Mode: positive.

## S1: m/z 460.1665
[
69.0344: 3
97.0287: 8 C5H5O2+
111.0443: 4
124.0390: 3
127.0393: 6 C6H7O3+
136.0617: 9 C5H6N5+
137.0463: 4
152.0567: 100 C5H6N5O+
274.0929: 16 C11H16NO7+
328.1252: 40
]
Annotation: Best ion formula, uncertain: C17H26N5O10+. Another ion of the same compound would help confirm this. It comes off at 0.3 min.

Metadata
Organisms in the study include: Botrytis cinerea, Bacillus subtilis
Acquired on: Q Exactive HF
Method: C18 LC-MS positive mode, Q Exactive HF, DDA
Project: Botrytis-Bacillus - Interaction
